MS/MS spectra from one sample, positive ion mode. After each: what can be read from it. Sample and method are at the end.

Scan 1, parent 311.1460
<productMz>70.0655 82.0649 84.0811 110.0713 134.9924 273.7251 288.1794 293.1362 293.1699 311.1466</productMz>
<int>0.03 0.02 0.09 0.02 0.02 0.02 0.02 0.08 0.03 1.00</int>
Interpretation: Candidate ion formulas, none certain: C12H19N6O4+ (63% of fragment height). Top candidate: [M+H]+ of C12H18N6O4. If C12H19N6O4+: fragment formulas: 293.1362 C12H17N6O3+, 110.0713 C5H8N3+, 84.0811 C5H10N+, 82.0649 C5H8N+, 70.0655 C4H8N+. Losses from the precursor: H2O to 293.1362. Observed at 2.5 min.

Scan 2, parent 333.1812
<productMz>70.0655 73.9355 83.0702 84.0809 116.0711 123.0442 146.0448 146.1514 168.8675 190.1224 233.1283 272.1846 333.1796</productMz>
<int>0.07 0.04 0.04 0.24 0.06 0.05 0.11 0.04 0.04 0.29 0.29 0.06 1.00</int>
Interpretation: Ion formula probably C18H25N2O4+. A better scan would help confirm this. (p = 0.71). Observed at 2.5 min.
Fragment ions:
- 70.0655 C4H8N+
- 84.0809 C5H10N+
- 116.0711 C5H10NO2+
- 123.0442 C7H7O2+
- 146.0448 C5H8NO4+
- 190.1224 C12H16NO+
- 233.1283 C13H17N2O2+
- 333.1796 precursor

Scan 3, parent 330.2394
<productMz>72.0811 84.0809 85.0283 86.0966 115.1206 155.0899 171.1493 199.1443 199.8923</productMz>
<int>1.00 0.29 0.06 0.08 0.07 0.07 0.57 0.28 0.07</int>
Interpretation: Ion C16H32N3O4+, likely [M+H]+ of C16H31N3O4; structure open. (p = 0.96). Observed at 2.6 min.
Possible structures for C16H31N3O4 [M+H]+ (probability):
- Val-Val-Leu, CC(C)CC(NC(=O)C(NC(=O)C(N)C(C)C)C(C)C)C(=O)O, p=0.29
- Val-Val-Ile, CCC(C)C(NC(=O)C(NC(=O)C(N)C(C)C)C(C)C)C(=O)O, p=0.18
- not listed, p=0.53
Fragment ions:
- 72.0811 C4H10N+
- 84.0809 C5H10N+
- 85.0283 C4H5O2+
- 86.0966 C5H12N+
- 171.1493 C9H19N2O+
- 199.1443 C10H19N2O2+

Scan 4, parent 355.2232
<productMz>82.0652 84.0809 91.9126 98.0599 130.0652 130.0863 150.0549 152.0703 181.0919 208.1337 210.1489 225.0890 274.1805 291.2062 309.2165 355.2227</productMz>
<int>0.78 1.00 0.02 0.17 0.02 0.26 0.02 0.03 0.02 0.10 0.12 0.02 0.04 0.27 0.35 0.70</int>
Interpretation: Ion formula probably C18H31N2O5+. A better scan would help confirm this. (p = 0.79). Observed at 2.6 min.
Fragment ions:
- 82.0652 C5H8N+
- 84.0809 C5H10N+
- 98.0599 C5H8NO+
- 130.0863 C6H12NO2+
- 208.1337 C12H18NO2+
- 210.1489 C12H20NO2+
- 274.1805 C17H24NO2+ loss of CH7NO3
- 291.2062 C17H27N2O2+ loss of CH2O2 + H2O
- 309.2165 C17H29N2O3+ loss of CH2O2
- 355.2227 precursor

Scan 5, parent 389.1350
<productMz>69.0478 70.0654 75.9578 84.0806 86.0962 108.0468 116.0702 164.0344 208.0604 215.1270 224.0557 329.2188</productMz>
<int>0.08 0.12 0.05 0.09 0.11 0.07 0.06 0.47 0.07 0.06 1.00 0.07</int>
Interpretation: Candidate ion formulas, none certain: C19H21N2O7+ (77% of fragment height); C14H26N2NaO7S+ (77% of fragment height). Fragments with one fitting formula: 116.0702 C5H10NO2+, 86.0962 C5H12N+, 84.0806 C5H10N+, 70.0654 C4H8N+. Observed at 2.6 min.

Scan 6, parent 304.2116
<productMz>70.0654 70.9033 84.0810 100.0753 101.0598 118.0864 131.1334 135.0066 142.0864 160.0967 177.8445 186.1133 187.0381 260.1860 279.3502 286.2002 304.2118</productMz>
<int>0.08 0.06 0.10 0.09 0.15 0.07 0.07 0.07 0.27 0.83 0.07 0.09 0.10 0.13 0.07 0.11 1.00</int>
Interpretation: Ion C15H30NO5+, likely [M+H]+ of C15H29NO5; structure open. A better scan would help confirm this. (p = 0.75). Observed at 2.6 min.
Fragment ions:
- 70.0654 C4H8N+
- 84.0810 C5H10N+
- 100.0753 C5H10NO+
- 101.0598 C5H9O2+
- 118.0864 C5H12NO2+
- 142.0864 C7H12NO2+
- 160.0967 C7H14NO3+
- 186.1133 C9H16NO3+
- 260.1860 C13H26NO4+ loss of C2H4O
- 286.2002 C15H28NO4+ loss of H2O
- 304.2118 precursor

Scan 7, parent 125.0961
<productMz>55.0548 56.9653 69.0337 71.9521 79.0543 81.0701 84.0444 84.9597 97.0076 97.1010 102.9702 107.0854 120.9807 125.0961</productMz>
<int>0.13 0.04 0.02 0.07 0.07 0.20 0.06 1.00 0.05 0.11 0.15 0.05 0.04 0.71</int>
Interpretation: Ion C8H13O+, likely [M+H]+ of C8H12O; structure open. Observed at 2.6 min.

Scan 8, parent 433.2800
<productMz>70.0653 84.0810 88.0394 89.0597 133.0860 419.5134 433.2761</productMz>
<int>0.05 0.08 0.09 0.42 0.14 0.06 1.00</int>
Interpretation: Fragments with one fitting formula: 133.0860 C6H13O3+, 89.0597 C4H9O2+, 88.0394 C3H6NO2+, 84.0810 C5H10N+, 70.0653 C4H8N+. Often a marker: 133.0860 (polyethylene glycol unit), 89.0597 (polyethylene glycol unit), 84.0810 (lysine or pipecolate immonium); isomers are possible. Observed at 2.6 min.

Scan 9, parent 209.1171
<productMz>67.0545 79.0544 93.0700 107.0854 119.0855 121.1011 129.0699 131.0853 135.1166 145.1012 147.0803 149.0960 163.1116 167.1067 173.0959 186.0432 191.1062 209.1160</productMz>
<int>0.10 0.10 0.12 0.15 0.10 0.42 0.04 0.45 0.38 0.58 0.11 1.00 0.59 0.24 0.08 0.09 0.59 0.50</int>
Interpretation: [M+H-H2O]+ of C12H18O4; a weak lead is 12-hydroxyjasmonic acid, O=C(O)CC1CCC(=O)C1CC=CCCO or something close to it. (p = 0.63). Observed at 2.7 min.
Possible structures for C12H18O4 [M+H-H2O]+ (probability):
- 12-hydroxyjasmonic acid, O=C(O)CC1CCC(=O)C1CC=CCCO, p=0.22
- 4'-hydroxyjasmonic acid, CC(O)C=CCC1C(=O)CCC1CC(=O)O, p=0.06
- not listed, p=0.72
Fragment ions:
- 67.0545 C5H7+
- 79.0544 C6H7+
- 93.0700 C7H9+
- 107.0854 C8H11+
- 119.0855 C9H11+ loss of C3H6O3
- 121.1011 C9H13+ loss of C3H4O3
- 129.0699 C10H9+ loss of C2H8O3
- 131.0853 C10H11+ loss of C2H6O3
- 135.1166 C10H15+ loss of C2H2O3
- 145.1012 C11H13+ loss of CH2O2 + H2O
- 147.0803 C10H11O+ loss of C2H6O2
- 149.0960 C10H13O+ loss of C2H4O2
- 163.1116 C11H15O+ loss of CH2O2
- 167.1067 C10H15O2+ loss of C2H2O
- 173.0959 C12H13O+ loss of 2 H2O
- 191.1062 C12H15O2+ loss of H2O
- 209.1160 precursor

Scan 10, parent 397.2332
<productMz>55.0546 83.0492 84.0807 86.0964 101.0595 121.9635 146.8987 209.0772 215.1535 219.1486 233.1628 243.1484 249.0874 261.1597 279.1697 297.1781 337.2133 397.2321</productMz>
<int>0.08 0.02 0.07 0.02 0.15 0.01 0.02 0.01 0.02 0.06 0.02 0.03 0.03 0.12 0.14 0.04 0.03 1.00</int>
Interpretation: Candidate ion formulas, none certain: C20H33N2O6+ (76% of fragment height). Top candidate: [M+H]+ of C20H32N2O6. If C20H33N2O6+: main product ions: 337.2133 C18H29N2O4+, 279.1697 C15H23N2O3+, 261.1597 C15H21N2O2+, 219.1486 C13H19N2O+, 215.1535 C14H19N2+, 209.0772 C6H13N2O6+, 101.0595 C5H9O2+, 86.0964 C5H12N+, 84.0807 C5H10N+, 83.0492 C5H7O+, 55.0546 C4H7+. Losses from the precursor: C2H4O2 to 337.2133. Observed at 2.7 min.

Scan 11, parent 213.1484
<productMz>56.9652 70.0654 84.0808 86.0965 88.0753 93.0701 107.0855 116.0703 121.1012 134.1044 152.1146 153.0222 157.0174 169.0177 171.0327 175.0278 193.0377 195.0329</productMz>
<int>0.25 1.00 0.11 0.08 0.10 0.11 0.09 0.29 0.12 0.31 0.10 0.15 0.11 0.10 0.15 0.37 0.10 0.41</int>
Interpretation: Fragments with one fitting formula: 121.1012 C9H13+, 107.0855 C8H11+, 93.0701 C7H9+. Observed at 2.7 min.

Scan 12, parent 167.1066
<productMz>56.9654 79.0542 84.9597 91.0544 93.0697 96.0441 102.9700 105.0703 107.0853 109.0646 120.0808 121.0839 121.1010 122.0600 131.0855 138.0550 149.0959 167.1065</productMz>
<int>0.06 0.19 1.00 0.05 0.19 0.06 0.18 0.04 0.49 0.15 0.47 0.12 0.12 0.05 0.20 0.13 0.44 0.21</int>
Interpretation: Losses from the precursor: H2O to 149.0959, 2 H2O to 131.0855, CH2O2 to 121.1010, C2H4O2 to 107.0853. Fragments with one fitting formula: 149.0959 C10H13O+, 121.1010 C9H13+, 120.0808 C8H10N+, 109.0646 C7H9O+, 107.0853 C8H11+, 93.0697 C7H9+, 79.0542 C6H7+. Often a marker: 120.0808 (phenylalanine immonium); isomers are possible. Observed at 2.7 min.

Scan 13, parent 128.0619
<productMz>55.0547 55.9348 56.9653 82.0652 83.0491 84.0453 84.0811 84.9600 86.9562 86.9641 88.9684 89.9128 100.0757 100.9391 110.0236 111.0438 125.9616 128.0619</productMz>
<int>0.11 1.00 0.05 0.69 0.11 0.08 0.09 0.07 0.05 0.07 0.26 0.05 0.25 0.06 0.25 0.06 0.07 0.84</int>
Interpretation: Likely inorganic or metal-containing ion. A better scan would help confirm this. (p = 0.78). Observed at 2.7 min.

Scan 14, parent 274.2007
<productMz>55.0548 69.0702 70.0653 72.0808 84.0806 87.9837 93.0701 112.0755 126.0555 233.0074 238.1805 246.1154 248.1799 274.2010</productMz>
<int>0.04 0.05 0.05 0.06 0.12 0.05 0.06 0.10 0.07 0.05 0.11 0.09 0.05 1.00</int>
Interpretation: Ion formula probably C14H28NO4+. (p = 0.65). Observed at 2.8 min.
Fragment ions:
- 55.0548 C4H7+
- 69.0702 C5H9+
- 70.0653 C4H8N+
- 72.0808 C4H10N+
- 84.0806 C5H10N+
- 93.0701 C7H9+
- 112.0755 C6H10NO+
- 126.0555 C6H8NO2+
- 238.1805 C14H24NO2+ loss of 2 H2O
- 274.2010 precursor

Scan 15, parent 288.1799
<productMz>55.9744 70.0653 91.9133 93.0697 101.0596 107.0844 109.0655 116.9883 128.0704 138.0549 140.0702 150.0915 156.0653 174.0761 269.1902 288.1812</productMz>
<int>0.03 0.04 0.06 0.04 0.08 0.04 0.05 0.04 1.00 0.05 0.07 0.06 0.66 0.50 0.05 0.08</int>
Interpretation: Ion C14H26NO5+, likely [M+H]+ of C14H25NO5; structure open. Likely class: Carboxylic acids and derivatives. (p = 0.88). Observed at 2.8 min.
Fragment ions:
- 101.0596 C5H9O2+
- 109.0655 C7H9O+
- 128.0704 C6H10NO2+
- 138.0549 C7H8NO2+
- 140.0702 C7H10NO2+
- 150.0915 C9H12NO+
- 156.0653 C7H10NO3+
- 174.0761 C7H12NO4+
- 288.1812 precursor

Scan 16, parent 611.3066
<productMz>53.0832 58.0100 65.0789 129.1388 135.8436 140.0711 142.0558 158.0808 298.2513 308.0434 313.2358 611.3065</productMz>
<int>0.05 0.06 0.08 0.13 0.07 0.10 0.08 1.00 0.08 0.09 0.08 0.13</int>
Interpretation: Fragments with one fitting formula: 140.0711 C7H10NO2+, 129.1388 C7H17N2+. Observed at 2.8 min.

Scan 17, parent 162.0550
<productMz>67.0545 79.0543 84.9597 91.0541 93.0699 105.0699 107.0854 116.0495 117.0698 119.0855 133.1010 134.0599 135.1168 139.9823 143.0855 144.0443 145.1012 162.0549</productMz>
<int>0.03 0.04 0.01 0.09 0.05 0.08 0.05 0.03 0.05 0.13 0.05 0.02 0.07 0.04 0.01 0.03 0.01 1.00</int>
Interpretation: Ion formula probably C9H8NO2+. Observed at 2.8 min.

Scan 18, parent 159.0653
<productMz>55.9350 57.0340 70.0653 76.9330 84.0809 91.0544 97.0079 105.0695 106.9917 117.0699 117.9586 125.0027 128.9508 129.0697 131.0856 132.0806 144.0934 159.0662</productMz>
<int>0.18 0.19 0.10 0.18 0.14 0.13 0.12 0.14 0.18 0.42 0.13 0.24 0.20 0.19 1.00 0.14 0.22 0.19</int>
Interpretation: Fragments with one fitting formula: 105.0695 C8H9+, 91.0544 C7H7+, 57.0340 C3H5O+. Observed at 2.8 min.

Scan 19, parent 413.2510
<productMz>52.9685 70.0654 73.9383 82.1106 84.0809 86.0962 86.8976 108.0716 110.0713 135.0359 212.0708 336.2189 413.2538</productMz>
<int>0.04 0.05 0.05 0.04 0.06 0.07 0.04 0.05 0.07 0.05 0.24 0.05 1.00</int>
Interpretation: Fragments with one fitting formula: 110.0713 C5H8N3+, 86.0962 C5H12N+, 84.0809 C5H10N+, 70.0654 C4H8N+. Often a marker: 110.0713 (histidine immonium), 86.0962 (leucine or isoleucine immonium), 84.0809 (lysine or pipecolate immonium); isomers are possible. Observed at 2.8 min.

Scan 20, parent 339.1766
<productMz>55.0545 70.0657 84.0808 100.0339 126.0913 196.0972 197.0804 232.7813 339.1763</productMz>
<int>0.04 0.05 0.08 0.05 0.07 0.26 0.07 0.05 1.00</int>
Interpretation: Candidate ion formulas, none certain: C13H27N2O8+ (80% of fragment height). Fragments with one fitting formula: 126.0913 C7H12NO+, 84.0808 C5H10N+, 70.0657 C4H8N+, 55.0545 C4H7+. Often a marker: 84.0808 (lysine or pipecolate immonium), 70.0657 (proline immonium); isomers are possible. Observed at 2.8 min.

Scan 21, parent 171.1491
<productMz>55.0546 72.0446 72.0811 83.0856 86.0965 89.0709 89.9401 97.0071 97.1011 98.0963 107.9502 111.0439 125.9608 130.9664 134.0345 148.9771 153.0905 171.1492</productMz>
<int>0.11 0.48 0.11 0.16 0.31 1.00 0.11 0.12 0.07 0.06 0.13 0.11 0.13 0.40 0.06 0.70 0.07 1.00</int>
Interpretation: [M+H]+ of C9H18N2O; best candidate, uncertain: 3-Cyclohexyl-1,1-dimethylurea, CN(C)C(=O)NC1CCCCC1. (p = 0.58). Observed at 2.8 min.
Possible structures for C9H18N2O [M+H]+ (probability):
- 3-Cyclohexyl-1,1-dimethylurea, CN(C)C(=O)NC1CCCCC1, p=0.58
- not listed, p=0.42
Fragment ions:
- 55.0546 C4H7+
- 72.0446 C3H6NO+ loss of C6H13N
- 72.0811 C4H10N+ loss of C5H9NO
- 83.0856 C6H11+ loss of C3H8N2O
- 86.0965 C5H12N+ loss of C4H7NO
- 89.0709 C3H9N2O+ loss of C6H10
- 97.1011 C7H13+ loss of C2H6N2O
- 98.0963 C6H12N+ loss of C3H7NO
- 171.1492 precursor

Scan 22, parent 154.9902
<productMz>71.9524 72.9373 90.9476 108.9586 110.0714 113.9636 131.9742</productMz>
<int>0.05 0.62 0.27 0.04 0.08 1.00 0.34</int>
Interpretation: Likely inorganic or metal-containing ion. (p = 0.80). Observed at 2.8 min.

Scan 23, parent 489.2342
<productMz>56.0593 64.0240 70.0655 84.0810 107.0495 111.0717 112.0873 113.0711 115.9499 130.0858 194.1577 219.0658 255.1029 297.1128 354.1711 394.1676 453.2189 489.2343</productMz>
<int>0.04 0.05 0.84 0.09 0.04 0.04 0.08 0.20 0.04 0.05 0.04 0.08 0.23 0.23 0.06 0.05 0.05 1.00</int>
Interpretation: Fragments with one fitting formula: 113.0711 C5H9N2O+, 107.0495 C7H7O+, 84.0810 C5H10N+, 70.0655 C4H8N+. Often a marker: 70.0655 (proline immonium); isomers are possible. Observed at 2.8 min.

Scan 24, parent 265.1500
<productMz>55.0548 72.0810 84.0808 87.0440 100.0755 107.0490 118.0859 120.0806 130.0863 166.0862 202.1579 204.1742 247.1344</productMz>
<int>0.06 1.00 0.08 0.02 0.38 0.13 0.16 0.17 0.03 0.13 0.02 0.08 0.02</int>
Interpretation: Candidate ion formulas, none certain: C9H21N4O5+ (76% of fragment height). Fragments with one fitting formula: 118.0859 C5H12NO2+, 100.0755 C5H10NO+, 84.0808 C5H10N+, 72.0810 C4H10N+, 55.0548 C4H7+. Observed at 2.8 min.

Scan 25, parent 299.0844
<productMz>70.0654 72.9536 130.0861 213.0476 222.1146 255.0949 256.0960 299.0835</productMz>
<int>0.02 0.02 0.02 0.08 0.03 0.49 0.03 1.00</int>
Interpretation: Candidate ion formulas, none certain: C16H15N2O2S+ (83% of fragment height); C10H16N2NaO7+ (72% of fragment height). Top candidate: [M+H]+ of C16H14N2O2S. If C16H15N2O2S+: assigned ions: 255.0949 C15H15N2S+, 213.0476 C12H9N2S+, 70.0654 C4H8N+. Losses from the precursor: CO2 to 255.0949. Observed at 2.8 min.

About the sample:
Species: Mus musculus
Mass spectrometer: Q Exactive
Strain: C57BL/6N
Treatment: BBS (control)
Time: pre sleep deprivation
Material: stool
Method: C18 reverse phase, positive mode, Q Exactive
Latitude and longitude as deposited: 42.06 N, 87.67 W
Extract: methanol-water (1:1)
Sleep: sleep deprivation
Study: ONR Primary - Stool
MassIVE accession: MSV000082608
